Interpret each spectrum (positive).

MsmsSpectrum(spectrum_id=1, selected_ion_mz=212.0916, charge="1+", peaks=[(212.091, 100, "C10H14NO4+ (precursor)"), (195.077, 19), (194.081, 27, "C10H12NO3+"), (193.930, 3), (166.085, 3, "C9H12NO2+"), (153.066, 3), (152.988, 2), (152.070, 2, "C8H10NO2+"), (150.102, 5), (148.075, 3, "C9H10NO+"), (134.060, 4, "C8H8NO+"), (98.060, 4, "C5H8NO+"), (97.028, 2, "C5H5O2+"), (96.044, 17, "C5H6NO+"), (92.101, 2), (92.080, 4), (72.960, 2)])
Annotation: Best ion formula, uncertain: C10H14NO4+. tR 6.4 min.

MsmsSpectrum(spectrum_id=2, selected_ion_mz=369.3510, charge="1+", peaks=[(369.351, 100, "C27H45+ (precursor)"), (259.241, 6, "C19H31+"), (257.225, 5), (248.022, 7), (243.210, 10, "C18H27+"), (233.226, 5, "C17H29+"), (215.179, 10, "C16H23+"), (203.179, 6, "C15H23+"), (201.163, 5, "C15H21+"), (193.097, 19), (189.164, 8, "C14H21+"), (175.148, 12, "C13H19+"), (161.132, 23, "C12H17+"), (149.132, 10, "C11H17+"), (147.117, 31, "C11H15+"), (135.117, 18, "C10H15+"), (133.101, 7, "C10H13+"), (123.117, 7, "C9H15+"), (121.101, 7, "C9H13+"), (111.117, 6, "C8H15+"), (109.101, 12, "C8H13+"), (107.085, 5, "C8H11+"), (97.101, 7, "C7H13+"), (95.085, 16, "C7H11+"), (83.085, 9, "C6H11+"), (81.070, 11, "C6H9+"), (71.086, 6, "C5H11+"), (57.070, 6, "C4H9+")])
Annotation: [M+H-H2O]+ of C27H46O; a weak lead is Cholesterol, CC(C)CCCC(C)C1CCC2C3CC=C4CC(O)CCC4(C)C3CCC12C or something close to it. Likely class: Steroids and steroid derivatives. tR 6.4 min.
Structure candidates for C27H46O [M+H-H2O]+, most likely first: Cholesterol, CC(C)CCCC(C)C1CCC2C3CC=C4CC(O)CCC4(C)C3CCC12C (0.30); other (0.70)

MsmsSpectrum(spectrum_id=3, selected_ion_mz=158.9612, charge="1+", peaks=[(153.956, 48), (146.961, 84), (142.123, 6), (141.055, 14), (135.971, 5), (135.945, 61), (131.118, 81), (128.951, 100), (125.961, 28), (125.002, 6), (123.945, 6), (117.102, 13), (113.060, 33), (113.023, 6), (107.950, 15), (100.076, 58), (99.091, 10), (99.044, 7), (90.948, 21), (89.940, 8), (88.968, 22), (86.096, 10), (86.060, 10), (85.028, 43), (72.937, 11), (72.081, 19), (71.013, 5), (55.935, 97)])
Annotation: Reads as inorganic or metal-containing ion. tR 6.5 min.

MsmsSpectrum(spectrum_id=4, selected_ion_mz=369.3506, charge="1+", peaks=[(369.351, 100, "C27H45+ (precursor)"), (328.102, 6), (287.273, 5, "C21H35+"), (259.241, 7, "C19H31+"), (257.225, 5), (243.209, 8), (233.226, 7, "C17H29+"), (229.195, 6, "C17H25+"), (215.180, 9, "C16H23+"), (203.179, 7, "C15H23+"), (193.098, 6), (189.163, 6, "C14H21+"), (175.148, 10, "C13H19+"), (161.132, 30, "C12H17+"), (152.070, 22), (149.132, 9, "C11H17+"), (147.117, 29, "C11H15+"), (135.117, 22, "C10H15+"), (133.101, 7, "C10H13+"), (123.117, 8, "C9H15+"), (121.101, 6, "C9H13+"), (111.117, 5, "C8H15+"), (109.101, 14, "C8H13+"), (97.101, 8, "C7H13+"), (95.085, 16, "C7H11+"), (83.085, 7, "C6H11+"), (81.070, 11, "C6H9+"), (71.085, 6, "C5H11+")])
Annotation: [M+H-2H2O]+ of C27H48O2; a weak lead is 5-beta-cholestan-3-beta,6-beta-diol, CC(C)CCCC(C)C1CCC2C3CC(O)C4CC(O)CCC4(C)C3CCC12C or something close to it. Likely class: Steroids and steroid derivatives. tR 7.0 min.
Structure candidates, most likely first: Cholesterol, CC(C)CCCC(C)C1CCC2C3CC=C4CC(O)CCC4(C)C3CCC12C as [M+H-H2O]+ (0.30); 5-beta-cholestan-3-beta,6-beta-diol, CC(C)CCCC(C)C1CCC2C3CC(O)C4CC(O)CCC4(C)C3CCC12C as [M+H-2H2O]+ (0.05); other (0.65)

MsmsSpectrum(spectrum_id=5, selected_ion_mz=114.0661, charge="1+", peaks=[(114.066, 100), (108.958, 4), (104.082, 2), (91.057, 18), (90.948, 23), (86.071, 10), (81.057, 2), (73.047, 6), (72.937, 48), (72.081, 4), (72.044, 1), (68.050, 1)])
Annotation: Best ion formula, uncertain: C4H8N3O+. This spectrum alone may not be enough to confirm it. tR 6.6 min.

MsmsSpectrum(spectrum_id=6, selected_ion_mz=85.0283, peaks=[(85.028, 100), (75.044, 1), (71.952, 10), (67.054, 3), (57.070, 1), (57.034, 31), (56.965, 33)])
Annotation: Likely formula C4H4O2 ([M+H]+, ion C4H5O2+). tR 6.5 min.

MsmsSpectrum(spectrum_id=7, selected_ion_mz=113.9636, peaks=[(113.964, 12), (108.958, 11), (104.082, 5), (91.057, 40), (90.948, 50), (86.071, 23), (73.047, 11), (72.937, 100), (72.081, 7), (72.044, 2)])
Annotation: Reads as iron adduct ion (FeC2H4NO+). tR 6.5 min.

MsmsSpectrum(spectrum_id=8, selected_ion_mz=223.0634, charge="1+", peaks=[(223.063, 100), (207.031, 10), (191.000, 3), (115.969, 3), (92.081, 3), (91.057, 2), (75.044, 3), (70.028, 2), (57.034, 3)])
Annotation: Reads as siloxane background ion. This scan alone may not settle the call. tR 6.4 min.

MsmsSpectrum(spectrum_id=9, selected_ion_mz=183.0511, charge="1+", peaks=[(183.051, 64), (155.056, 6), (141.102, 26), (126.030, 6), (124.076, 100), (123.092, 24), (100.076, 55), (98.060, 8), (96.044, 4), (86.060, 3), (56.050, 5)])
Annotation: Best ion formula, uncertain: C6H7N4O3+. This spectrum alone may not be enough to confirm it. Some main peaks are unassigned, so the spectrum may be mixed. tR 6.9 min.

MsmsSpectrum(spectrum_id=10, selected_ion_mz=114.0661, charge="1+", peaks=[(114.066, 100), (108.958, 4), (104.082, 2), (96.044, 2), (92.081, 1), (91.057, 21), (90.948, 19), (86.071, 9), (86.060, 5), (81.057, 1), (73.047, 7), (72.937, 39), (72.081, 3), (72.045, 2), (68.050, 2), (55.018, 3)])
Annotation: Best ion formula, uncertain: C4H8N3O+. Possibly formed in the source. tR 6.9 min.

MsmsSpectrum(spectrum_id=11, selected_ion_mz=245.1491, charge="1+", peaks=[(245.149, 18, "C11H21N2O4+ (precursor)"), (132.065, 100, "C5H10NO3+"), (86.096, 48, "C5H12N+"), (86.060, 4)])
Annotation: [M+H]+ of C11H20N2O4; probably CC(C)CC(N)C(=O)N1CC(O)CC1C(=O)O or a near isomer. Likely class: Carboxylic acids and derivatives. tR 7.0 min.
Structure candidates for C11H20N2O4 [M+H]+, most likely first: CC(C)CC(N)C(=O)N1CC(O)CC1C(=O)O (0.70); isoleucyl-hydroxyproline, CCC(C)C(N)C(=O)N1CC(O)CC1C(=O)O (0.13); other (0.17)

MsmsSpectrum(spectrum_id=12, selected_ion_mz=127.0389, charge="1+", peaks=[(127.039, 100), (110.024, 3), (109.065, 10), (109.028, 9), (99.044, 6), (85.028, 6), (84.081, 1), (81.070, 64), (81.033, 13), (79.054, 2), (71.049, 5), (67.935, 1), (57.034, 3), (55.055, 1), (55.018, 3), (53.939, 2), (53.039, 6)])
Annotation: Ion formula C6H7O3+; adduct and structure open. tR 6.9 min.

MsmsSpectrum(spectrum_id=13, selected_ion_mz=217.1180, charge="1+", peaks=[(217.116, 6, "C9H17N2O4+ (precursor)"), (199.108, 9, "C9H15N2O3+"), (175.107, 31, "C7H15N2O3+"), (172.060, 8, "C7H10NO4+"), (171.112, 27, "C8H15N2O2+"), (169.062, 3), (158.081, 12, "C7H12NO3+"), (158.060, 6), (157.097, 18, "C7H13N2O2+"), (153.137, 3), (147.117, 4), (147.077, 3), (137.060, 10, "C8H9O2+"), (130.050, 40, "C5H8NO3+"), (129.102, 25, "C6H13N2O+"), (112.076, 100, "C6H10NO+"), (111.092, 7, "C6H11N2+"), (92.081, 4), (85.028, 3), (84.044, 6, "C4H6NO+"), (74.096, 2), (72.081, 5, "C4H10N+")])
Annotation: [M+H]+ of C9H16N2O4; best candidate, uncertain: N-acetyltheanine, CCNC(=O)CCC(NC(C)=O)C(=O)O. Likely class: Carboxylic acids and derivatives. tR 7.1 min.
Structure candidates for C9H16N2O4 [M+H]+, most likely first: N-acetyltheanine, CCNC(=O)CCC(NC(C)=O)C(=O)O (0.51); other (0.49)

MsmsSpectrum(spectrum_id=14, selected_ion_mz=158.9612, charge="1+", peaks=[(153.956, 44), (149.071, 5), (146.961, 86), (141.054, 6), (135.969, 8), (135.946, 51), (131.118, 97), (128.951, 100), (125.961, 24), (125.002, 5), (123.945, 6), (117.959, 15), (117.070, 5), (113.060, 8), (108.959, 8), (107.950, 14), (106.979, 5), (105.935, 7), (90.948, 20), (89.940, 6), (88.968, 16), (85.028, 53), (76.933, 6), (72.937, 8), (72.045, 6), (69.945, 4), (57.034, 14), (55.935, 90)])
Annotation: Reads as inorganic or metal-containing ion. tR 6.9 min.

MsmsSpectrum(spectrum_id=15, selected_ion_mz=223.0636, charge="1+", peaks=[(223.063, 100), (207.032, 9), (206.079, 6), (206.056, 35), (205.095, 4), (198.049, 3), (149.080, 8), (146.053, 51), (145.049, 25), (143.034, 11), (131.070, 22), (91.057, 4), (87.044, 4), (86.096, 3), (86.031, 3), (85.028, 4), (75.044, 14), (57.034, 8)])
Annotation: Reads as siloxane background ion. This scan alone may not settle the call. tR 6.6 min.

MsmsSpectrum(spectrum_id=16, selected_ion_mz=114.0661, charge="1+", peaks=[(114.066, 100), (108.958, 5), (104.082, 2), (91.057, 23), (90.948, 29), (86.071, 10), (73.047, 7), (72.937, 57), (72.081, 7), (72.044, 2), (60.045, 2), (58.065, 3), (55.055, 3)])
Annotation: Best ion formula, uncertain: C4H8N3O+. Possibly formed in the source. tR 7.0 min.

MsmsSpectrum(spectrum_id=17, selected_ion_mz=101.0596, charge="1+", peaks=[(101.060, 20, "C5H9O2+ (precursor)"), (98.007, 2), (89.002, 4), (83.085, 100), (83.049, 10, "C5H7O+"), (83.014, 3), (81.070, 2), (78.009, 3), (73.065, 42, "C4H9O+"), (73.028, 4, "C3H5O2+"), (69.034, 5, "C4H5O+"), (59.930, 4), (59.049, 34, "C3H7O+"), (57.070, 4), (57.034, 11, "C3H5O+"), (55.055, 94, "C4H7+"), (55.018, 3)])
Annotation: Likely formula C5H8O2 ([M+H]+, ion C5H9O2+). tR 6.5 min.
Structure candidates for C5H8O2 [M+H]+, most likely first: Methyl methacrylate, C=C(C)C(=O)OC (0.26); Tiglic acid, CC=C(C)C(=O)O (0.05); other (0.69)

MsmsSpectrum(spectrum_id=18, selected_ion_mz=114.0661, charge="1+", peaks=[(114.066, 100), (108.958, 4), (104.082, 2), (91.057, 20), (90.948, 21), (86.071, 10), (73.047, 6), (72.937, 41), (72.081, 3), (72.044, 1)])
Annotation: Ion formula C4H8N3O+; adduct and structure open. Possibly formed in the source. tR 6.8 min.

MsmsSpectrum(spectrum_id=19, selected_ion_mz=220.0635, charge="1+", peaks=[(220.060, 25), (202.118, 5), (202.085, 8), (192.102, 14), (174.058, 45, "C7H12NO2S+"), (163.050, 18), (140.081, 7), (140.070, 16, "C7H10NO2+"), (137.953, 5), (130.050, 100, "C5H8NO3+"), (116.070, 9), (114.066, 96), (112.039, 7, "C5H6NO2+"), (107.049, 6, "C7H7O+"), (100.076, 6, "C5H10NO+"), (92.082, 8), (88.039, 75, "C3H6NO2+"), (86.935, 4), (84.044, 16, "C4H6NO+"), (72.081, 6, "C4H10N+")])
Annotation: Likely formula C8H13NO4S ([M+H]+, ion C8H14NO4S+). Likely class: Carboxylic acids and derivatives. tR 7.0 min.

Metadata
Sample origin: Homo sapiens
Method: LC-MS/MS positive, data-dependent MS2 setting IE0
Material: urine
Treatment: smokers
Study: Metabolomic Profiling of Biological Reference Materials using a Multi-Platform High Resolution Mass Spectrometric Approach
Tags: Metabolomics, Biofluid
Repository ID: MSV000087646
